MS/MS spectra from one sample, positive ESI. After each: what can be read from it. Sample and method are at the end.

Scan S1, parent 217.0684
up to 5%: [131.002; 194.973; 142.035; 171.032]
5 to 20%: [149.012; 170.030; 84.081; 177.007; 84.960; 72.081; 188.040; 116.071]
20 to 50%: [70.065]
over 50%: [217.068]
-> Low-mass fragments fit 70.065 C4H8N+. Often a marker: 70.065 (proline immonium); isomers are possible. Formula: undetermined. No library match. tR 0.3 min.

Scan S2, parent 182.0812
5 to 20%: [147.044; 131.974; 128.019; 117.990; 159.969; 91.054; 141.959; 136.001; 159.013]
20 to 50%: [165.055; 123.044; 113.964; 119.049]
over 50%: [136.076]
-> [M+H]+ of C9H11NO3, probably Tyrosine, NC(Cc1ccc(O)cc1)C(=O)O. Confidence 0.75. tR 0.3 min.
Annotated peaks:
- 165.055 C9H9O3+ (loss of NH3)
- 147.044 C9H7O2+ (loss of H2O + NH3)
- 136.076 C8H10NO+ tyrosine immonium
- 123.044 C7H7O2+ (loss of C2H5NO)
- 119.049 C8H7O+ (loss of CH5NO2)
- 91.054 C7H7+ benzyl/tropylium
Structure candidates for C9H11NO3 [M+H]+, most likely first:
- Tyrosine, NC(Cc1ccc(O)cc1)C(=O)O, p=0.75
- something else, p=0.25

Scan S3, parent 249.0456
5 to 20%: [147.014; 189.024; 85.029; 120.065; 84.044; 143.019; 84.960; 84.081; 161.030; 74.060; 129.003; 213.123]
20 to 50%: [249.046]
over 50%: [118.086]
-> Neutral losses: C2H4O2 to 189.024. Candidate ion formulas, none certain: C9H14ClN2O2S+ (score 0.11, explains 59%). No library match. tR 0.3 min.

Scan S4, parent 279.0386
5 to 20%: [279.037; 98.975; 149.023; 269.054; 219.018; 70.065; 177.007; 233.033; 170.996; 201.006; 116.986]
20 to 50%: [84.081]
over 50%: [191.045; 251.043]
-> Likely metal adduct ion. Confidence 0.67. tR 0.3 min.

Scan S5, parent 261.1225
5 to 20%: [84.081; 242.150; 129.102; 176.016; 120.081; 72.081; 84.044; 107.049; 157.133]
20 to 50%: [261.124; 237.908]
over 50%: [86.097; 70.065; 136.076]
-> [M+H]+ of C14H16N2O3; probably cyclo(tyrosyl-prolyl), O=C1NC(Cc2ccc(O)cc2)C(=O)N2CCCC12 or a near isomer. A better scan would help confirm this. Confidence 0.77. tR 0.5 min.
Annotated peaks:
- 261.124 C14H17N2O3+ precursor
- 136.076 C8H10NO+
- 129.102 C6H13N2O+
- 120.081 C8H10N+
- 107.049 C7H7O+
- 86.097 C5H12N+
- 84.081 C5H10N+
- 84.044 C4H6NO+
- 72.081 C4H10N+
- 70.065 C4H8N+
Structure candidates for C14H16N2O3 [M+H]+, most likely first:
- cyclo(tyrosyl-prolyl), O=C1NC(Cc2ccc(O)cc2)C(=O)N2CCCC12, p=0.77
- something else, p=0.23

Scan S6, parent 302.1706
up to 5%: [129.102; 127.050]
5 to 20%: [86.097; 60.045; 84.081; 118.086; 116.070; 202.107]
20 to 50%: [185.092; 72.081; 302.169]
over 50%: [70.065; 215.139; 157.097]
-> [M+H]+ of C13H23N3O5; probably Ser-Pro-Val, CC(C)C(NC(=O)C1CCCN1C(=O)C(N)CO)C(=O)O or a near isomer. Likely class: Carboxylic acids and derivatives. Confidence 0.72. tR 0.5 min.
Annotated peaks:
- 302.169 C13H24N3O5+ precursor
- 215.139 C10H19N2O3+ (loss of C3H5NO2)
- 202.107 C9H16NO4+
- 185.092 C8H13N2O3+
- 157.097 C7H13N2O2+
- 118.086 C5H12NO2+
- 116.070 C5H10NO2+
- 86.097 C5H12N+
- 84.081 C5H10N+
- 72.081 C4H10N+
- 70.065 C4H8N+
- 60.045 C2H6NO+
Structure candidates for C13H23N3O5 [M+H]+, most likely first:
- Ser-Pro-Val, CC(C)C(NC(=O)C1CCCN1C(=O)C(N)CO)C(=O)O, p=0.72
- something else, p=0.28

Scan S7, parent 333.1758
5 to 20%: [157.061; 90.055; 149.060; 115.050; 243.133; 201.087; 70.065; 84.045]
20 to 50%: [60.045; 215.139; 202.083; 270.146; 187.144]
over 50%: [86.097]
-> [M+H]+ of C13H24N4O6; a weak lead is Leu-Asn-Ser, CC(C)CC(N)C(=O)NC(CC(N)=O)C(=O)NC(CO)C(=O)O or something close to it. Confidence 0.51. tR 0.5 min.
Annotated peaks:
- 270.146 C12H20N3O4+ (loss of CH5NO2)
- 243.133 C11H19N2O4+ (loss of C2H6N2O2)
- 215.139 C10H19N2O3+
- 202.083 C7H12N3O4+
- 201.087 C8H13N2O4+
- 187.144 C9H19N2O2+
- 157.061 C6H9N2O3+
- 149.060 C9H9O2+
- 115.050 C4H7N2O2+
- 90.055 C3H8NO2+
- 86.097 C5H12N+
- 84.045 C4H6NO+
- 70.065 C4H8N+
- 60.045 C2H6NO+

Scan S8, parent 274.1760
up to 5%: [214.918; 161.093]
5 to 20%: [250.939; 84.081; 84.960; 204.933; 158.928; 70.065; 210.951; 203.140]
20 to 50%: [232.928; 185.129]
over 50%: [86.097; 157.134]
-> Likely formula C12H23N3O4 ([M+H]+, ion C12H24N3O4+). Likely class: Polypeptides. Confidence 0.99. tR 0.6 min.
Annotated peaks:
- 185.129 C9H17N2O2+ (loss of C3H7NO2)
- 157.134 C8H17N2O+
- 86.097 C5H12N+
- 84.081 C5H10N+
- 70.065 C4H8N+
Structure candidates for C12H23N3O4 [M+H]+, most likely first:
- Leu-Ala-Ala, CC(C)CC(N)C(=O)NC(C)C(=O)NC(C)C(=O)O, p=0.27
- Ile-Ala-Ala, CCC(C)C(N)C(=O)NC(C)C(=O)NC(C)C(=O)O, p=0.11
- Ala-Ile-Ala, CCC(C)C(NC(=O)C(C)N)C(=O)NC(C)C(=O)O, p=0.06
- Ala-Leu-Ala, CC(C)CC(NC(=O)C(C)N)C(=O)NC(C)C(=O)O, p=0.04
- something else, p=0.52

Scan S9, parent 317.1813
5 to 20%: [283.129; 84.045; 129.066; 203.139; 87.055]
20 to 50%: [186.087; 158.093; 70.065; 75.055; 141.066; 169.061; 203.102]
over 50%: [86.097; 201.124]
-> Likely formula C13H24N4O5 ([M+H]+, ion C13H25N4O5+). Confidence 0.88. tR 0.6 min.
Annotated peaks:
- 203.139 C9H19N2O3+
- 203.102 C8H15N2O4+
- 201.124 C9H17N2O3+
- 186.087 C7H12N3O3+
- 169.061 C7H9N2O3+
- 158.093 C6H12N3O2+
- 141.066 C6H9N2O2+
- 129.066 C5H9N2O2+
- 87.055 C3H7N2O+
- 86.097 C5H12N+
- 84.045 C4H6NO+
- 75.055 C2H7N2O+
- 70.065 C4H8N+

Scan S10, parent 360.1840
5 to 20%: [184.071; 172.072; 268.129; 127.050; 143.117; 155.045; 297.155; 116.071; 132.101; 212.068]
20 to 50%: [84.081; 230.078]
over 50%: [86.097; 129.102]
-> Low-mass fragments fit 155.045 C6H7N2O3+, 127.050 C5H7N2O2+, 116.071 C5H10NO2+, 86.097 C5H12N+, 84.081 C5H10N+. Often a marker: 84.081 (lysine or pipecolate immonium); isomers are possible. Formula: undetermined. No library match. tR 0.7 min.

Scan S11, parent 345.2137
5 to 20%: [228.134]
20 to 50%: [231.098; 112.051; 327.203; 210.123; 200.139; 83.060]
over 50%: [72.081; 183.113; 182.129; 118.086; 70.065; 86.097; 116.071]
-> [M+H]+ of C15H28N4O5; a weak lead is Gln-Val-Val, CC(C)C(NC(=O)C(NC(=O)C(N)CCC(N)=O)C(C)C)C(=O)O or something close to it. Confidence 0.51. tR 0.7 min.
Annotated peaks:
- 327.203 C15H27N4O4+ (loss of H2O)
- 231.098 C9H15N2O5+
- 228.134 C10H18N3O3+
- 210.123 C10H16N3O2+
- 200.139 C9H18N3O2+
- 183.113 C9H15N2O2+
- 182.129 C9H16N3O+
- 118.086 C5H12NO2+
- 116.071 C5H10NO2+
- 112.051 C4H6N3O+
- 86.097 C5H12N+
- 83.060 C4H7N2+
- 72.081 C4H10N+
- 70.065 C4H8N+
Structure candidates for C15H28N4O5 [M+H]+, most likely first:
- Gln-Val-Val, CC(C)C(NC(=O)C(NC(=O)C(N)CCC(N)=O)C(C)C)C(=O)O, p=0.39
- something else, p=0.61

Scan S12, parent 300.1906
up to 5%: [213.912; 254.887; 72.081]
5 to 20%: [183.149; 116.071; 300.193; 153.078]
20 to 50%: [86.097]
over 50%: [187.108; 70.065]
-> Likely formula C14H25N3O4 ([M+H]+, ion C14H26N3O4+). Confidence 0.99. tR 0.7 min.
Annotated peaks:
- 300.193 C14H26N3O4+ precursor
- 187.108 C8H15N2O3+
- 183.149 C10H19N2O+
- 116.071 C5H10NO2+
- 86.097 C5H12N+
- 72.081 C4H10N+
- 70.065 C4H8N+
Structure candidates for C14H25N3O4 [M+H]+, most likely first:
- Ile-Pro-Ala, CCC(C)C(N)C(=O)N1CCCC1C(=O)NC(C)C(=O)O, p=0.16
- Leu-Pro-Ala, CC(C)CC(N)C(=O)N1CCCC1C(=O)NC(C)C(=O)O, p=0.11
- something else, p=0.73

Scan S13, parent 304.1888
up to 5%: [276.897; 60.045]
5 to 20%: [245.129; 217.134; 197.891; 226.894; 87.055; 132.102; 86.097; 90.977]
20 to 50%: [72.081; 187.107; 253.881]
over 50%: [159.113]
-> Low-mass fragments fit 159.113 C7H15N2O2+, 132.102 C6H14NO2+, 87.055 C3H7N2O+, 86.097 C5H12N+, 72.081 C4H10N+. Formula: undetermined. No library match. tR 0.8 min.

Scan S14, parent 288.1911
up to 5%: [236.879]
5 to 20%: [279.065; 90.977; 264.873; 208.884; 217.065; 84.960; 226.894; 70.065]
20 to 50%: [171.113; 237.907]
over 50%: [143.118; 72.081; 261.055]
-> [M+H]+ of C13H25N3O4; a weak lead is Ala-Val-Val, CC(N)C(=O)NC(C(=O)NC(C(=O)O)C(C)C)C(C)C or something close to it. Confidence 0.52. tR 0.8 min.
Annotated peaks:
- 171.113 C8H15N2O2+
- 143.118 C7H15N2O+
- 72.081 C4H10N+
- 70.065 C4H8N+
Structure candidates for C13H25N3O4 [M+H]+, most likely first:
- Ala-Val-Val, CC(N)C(=O)NC(C(=O)NC(C(=O)O)C(C)C)C(C)C, p=0.52
- something else, p=0.48

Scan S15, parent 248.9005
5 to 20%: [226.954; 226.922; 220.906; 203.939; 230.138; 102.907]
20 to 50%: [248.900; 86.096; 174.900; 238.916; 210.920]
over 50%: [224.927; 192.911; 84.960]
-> Likely inorganic or metal-containing ion. Confidence 0.80. tR 0.9 min.

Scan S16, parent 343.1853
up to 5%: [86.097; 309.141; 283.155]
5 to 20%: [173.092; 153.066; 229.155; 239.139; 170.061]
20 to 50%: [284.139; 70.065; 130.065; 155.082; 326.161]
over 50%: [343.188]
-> [M+H]+ of C17H22N6O2; a weak lead is NC(N)=NCCCC1NC(=O)C(Cc2c[nH]c3ccccc23)NC1=O or something close to it. Likely class: Indoles and derivatives. Confidence 0.53. tR 0.9 min.
Annotated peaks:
- 343.188 C17H23N6O2+ precursor
- 326.161 C17H20N5O2+ (loss of NH3)
- 284.139 C16H18N3O2+ (loss of CH5N3)
- 283.155 C16H19N4O+ (loss of CH4N2O)
- 239.139 C10H17N5O2+•
- 170.061 C11H8NO+
- 155.082 C7H11N2O2+
- 153.066 C7H9N2O2+
- 130.065 C9H8N+
- 86.097 C5H12N+
- 70.065 C4H8N+
Structure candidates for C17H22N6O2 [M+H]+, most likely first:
- NC(N)=NCCCC1NC(=O)C(Cc2c[nH]c3ccccc23)NC1=O, p=0.53
- something else, p=0.47

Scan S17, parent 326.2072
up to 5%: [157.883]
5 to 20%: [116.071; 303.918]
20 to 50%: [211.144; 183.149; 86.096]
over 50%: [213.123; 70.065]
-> [M+H]+ of C16H27N3O4; a weak lead is Ile-Pro-Pro, CCC(C)C(N)C(=O)N1CCCC1C(=O)N1CCCC1C(=O)O or something close to it. Likely class: Polypeptides. Confidence 0.56. tR 1.0 min.
Annotated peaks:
- 213.123 C10H17N2O3+
- 211.144 C11H19N2O2+
- 183.149 C10H19N2O+
- 116.071 C5H10NO2+
- 86.096 C5H12N+
- 70.065 C4H8N+
Structure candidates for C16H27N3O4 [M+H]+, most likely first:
- Ile-Pro-Pro, CCC(C)C(N)C(=O)N1CCCC1C(=O)N1CCCC1C(=O)O, p=0.56
- Leu-Pro-Pro, CC(C)CC(N)C(=O)N1CCCC1C(=O)N1CCCC1C(=O)O, p=0.13
- something else, p=0.31

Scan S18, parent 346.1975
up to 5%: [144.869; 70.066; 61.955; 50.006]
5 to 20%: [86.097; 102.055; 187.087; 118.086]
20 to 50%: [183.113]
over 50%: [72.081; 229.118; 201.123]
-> Likely formula C15H27N3O6 ([M+H]+, ion C15H28N3O6+). Confidence 1.00. tR 1.2 min.
Annotated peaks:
- 229.118 C10H17N2O4+
- 201.123 C9H17N2O3+
- 187.087 C11H11N2O+
- 183.113 C9H15N2O2+
- 118.086 C5H12NO2+
- 102.055 C4H8NO2+
- 86.097 C5H12N+
- 72.081 C4H10N+
Structure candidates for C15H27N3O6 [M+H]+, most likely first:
- Val-Glu-Val, CC(C)C(N)C(=O)NC(CCC(=O)O)C(=O)NC(C(=O)O)C(C)C, p=0.28
- Glu-Val-Val, CC(C)C(NC(=O)C(NC(=O)C(N)CCC(=O)O)C(C)C)C(=O)O, p=0.10
- something else, p=0.62

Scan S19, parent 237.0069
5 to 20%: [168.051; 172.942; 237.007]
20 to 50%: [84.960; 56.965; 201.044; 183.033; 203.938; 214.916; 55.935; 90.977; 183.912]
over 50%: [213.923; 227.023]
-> Likely inorganic or metal-containing ion. Confidence 0.80. tR 1.4 min.

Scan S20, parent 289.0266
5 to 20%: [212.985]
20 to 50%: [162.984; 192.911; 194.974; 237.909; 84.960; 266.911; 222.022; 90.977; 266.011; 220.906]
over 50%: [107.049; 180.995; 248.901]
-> Likely inorganic or metal-containing ion. Confidence 0.80. tR 1.4 min.

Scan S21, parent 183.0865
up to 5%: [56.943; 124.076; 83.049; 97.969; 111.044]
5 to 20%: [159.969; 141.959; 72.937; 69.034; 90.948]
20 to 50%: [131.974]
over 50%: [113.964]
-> The ion is C6H15O6+. Much of the strong signal is not assigned to this ion. tR 1.5 min.

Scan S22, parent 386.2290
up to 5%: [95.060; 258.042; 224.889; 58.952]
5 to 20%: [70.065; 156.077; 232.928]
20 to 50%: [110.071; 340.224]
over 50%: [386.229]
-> Best ion formula, uncertain: C18H32N3O6+. Confidence 0.60. tR 1.5 min.
Annotated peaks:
- 386.229 C18H32N3O6+ precursor
- 340.224 C17H30N3O4+ (loss of CH2O2)
- 156.077 C6H10N3O2+
- 110.071 C5H8N3+
- 95.060 C5H7N2+
- 70.065 C4H8N+

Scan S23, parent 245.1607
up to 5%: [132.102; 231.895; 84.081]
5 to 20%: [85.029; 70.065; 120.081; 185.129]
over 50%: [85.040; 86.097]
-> Best ion formula, uncertain: C10H21N4O3+. This spectrum alone may not be enough to confirm it. Confidence 0.63. tR 1.9 min.
Annotated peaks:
- 185.129 C9H17N2O2+ (loss of CH4N2O)
- 120.081 C8H10N+
- 86.097 C5H12N+
- 85.040 C3H5N2O+
- 85.029 C4H5O2+
- 70.065 C4H8N+
Structure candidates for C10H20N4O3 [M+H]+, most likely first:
- C4:0 N-Acyl Arginine, CCCC(=O)NC(CCCNC(=N)N)C(=O)O (in silico), p=0.10
- something else, p=0.90

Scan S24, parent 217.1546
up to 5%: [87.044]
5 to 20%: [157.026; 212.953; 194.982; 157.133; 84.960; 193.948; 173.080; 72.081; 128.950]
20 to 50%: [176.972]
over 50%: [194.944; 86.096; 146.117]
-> Likely formula C10H20N2O3 ([M+H]+, ion C10H21N2O3+). Much of the strong signal is not assigned to this ion. tR 1.9 min.

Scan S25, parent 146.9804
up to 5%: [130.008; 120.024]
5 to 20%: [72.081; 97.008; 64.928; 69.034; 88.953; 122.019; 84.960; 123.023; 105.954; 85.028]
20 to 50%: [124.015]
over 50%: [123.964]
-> Formula: undetermined. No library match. tR 2.0 min.

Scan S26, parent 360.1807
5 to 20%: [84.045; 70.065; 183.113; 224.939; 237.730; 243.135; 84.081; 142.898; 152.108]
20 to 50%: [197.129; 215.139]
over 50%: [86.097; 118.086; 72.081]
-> Low-mass fragments fit 152.108 C9H14NO+, 118.086 C5H12NO2+, 86.097 C5H12N+, 84.081 C5H10N+, 84.045 C4H6NO+, 72.081 C4H10N+, 70.065 C4H8N+. Often a marker: 86.097 (leucine or isoleucine immonium); isomers are possible. Formula: undetermined. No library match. tR 2.1 min.

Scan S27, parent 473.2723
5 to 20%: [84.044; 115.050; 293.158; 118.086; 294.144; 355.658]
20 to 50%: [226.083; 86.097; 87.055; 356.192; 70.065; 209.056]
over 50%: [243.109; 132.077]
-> Low-mass fragments fit 118.086 C5H12NO2+, 115.050 C4H7N2O2+, 87.055 C3H7N2O+, 86.097 C5H12N+, 84.044 C4H6NO+, 70.065 C4H8N+. Often a marker: 86.097 (leucine or isoleucine immonium), 70.065 (proline immonium); isomers are possible. Formula: undetermined. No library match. tR 2.1 min.

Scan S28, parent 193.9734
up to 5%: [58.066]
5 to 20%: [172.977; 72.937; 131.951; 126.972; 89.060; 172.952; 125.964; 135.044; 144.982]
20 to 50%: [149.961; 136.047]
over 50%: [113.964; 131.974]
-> Likely inorganic or metal-containing ion. Confidence 0.80. tR 2.1 min.

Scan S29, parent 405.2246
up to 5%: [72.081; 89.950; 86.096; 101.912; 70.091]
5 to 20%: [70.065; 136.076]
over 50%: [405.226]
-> Low-mass fragments fit 86.096 C5H12N+, 72.081 C4H10N+, 70.065 C4H8N+. Often a marker: 86.096 (leucine or isoleucine immonium), 70.065 (proline immonium); isomers are possible. Formula: undetermined. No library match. tR 2.2 min.

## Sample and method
Source: Mus musculus
Acquired on: Q Exactive
Preparation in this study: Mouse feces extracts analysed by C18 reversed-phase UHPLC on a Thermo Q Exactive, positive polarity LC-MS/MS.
Sample: material: feces; medium: high-fat diet; genotype: Fpr1 knockout
Title: SEED - Fpr1
Tags: Type 2 Diabetes, High Fat Diet, Metabolomics, Fpr1
